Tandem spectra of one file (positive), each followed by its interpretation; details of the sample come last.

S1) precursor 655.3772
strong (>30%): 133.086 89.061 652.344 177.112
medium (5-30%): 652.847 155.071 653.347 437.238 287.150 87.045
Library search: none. No formula scored well. Small ions: 89.061 C4H9O2+, 87.045 C4H7O2+. Elutes at 4.4 min.

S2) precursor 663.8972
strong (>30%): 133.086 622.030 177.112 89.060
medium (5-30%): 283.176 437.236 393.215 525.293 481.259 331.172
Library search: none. No formula scored well. Small ions: 89.060 C4H9O2+. Elutes at 4.4 min.

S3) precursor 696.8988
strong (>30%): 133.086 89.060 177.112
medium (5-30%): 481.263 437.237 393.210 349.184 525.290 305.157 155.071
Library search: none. No formula scored well. Small ions: 89.060 C4H9O2+. Elutes at 4.4 min.

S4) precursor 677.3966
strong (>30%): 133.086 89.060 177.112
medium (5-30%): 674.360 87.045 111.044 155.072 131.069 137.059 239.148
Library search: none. No formula scored well. Small ions: 89.060 C4H9O2+, 87.045 C4H7O2+. Elutes at 4.4 min.

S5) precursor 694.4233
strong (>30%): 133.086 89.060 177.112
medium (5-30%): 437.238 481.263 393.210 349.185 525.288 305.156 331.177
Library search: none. No formula scored well. Small ions: 89.060 C4H9O2+. Elutes at 4.5 min.

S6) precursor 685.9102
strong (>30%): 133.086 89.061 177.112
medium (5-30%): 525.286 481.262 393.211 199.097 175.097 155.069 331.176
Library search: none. No formula scored well. Small ions: 89.061 C4H9O2+. Elutes at 4.5 min.

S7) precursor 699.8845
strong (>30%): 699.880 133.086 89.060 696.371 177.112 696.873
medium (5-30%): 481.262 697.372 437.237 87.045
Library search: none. No formula scored well. Small ions: 89.060 C4H9O2+, 87.045 C4H7O2+. Elutes at 4.5 min.

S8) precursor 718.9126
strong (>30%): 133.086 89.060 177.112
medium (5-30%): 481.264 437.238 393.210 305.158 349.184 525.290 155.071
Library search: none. No formula scored well. Small ions: 89.060 C4H9O2+. Elutes at 4.5 min.

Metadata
Source given for the study: food metagenome
Mass spectrometer: maXis
Sample: extract: ethanol; method: C18 RP-UHPLC, positive polarity, Bruker maXis Impact
Data set: GFOP - Food - Plate5 meat
Tags: Global FoodOmics, food, metabolome, meat, raw, microbiome
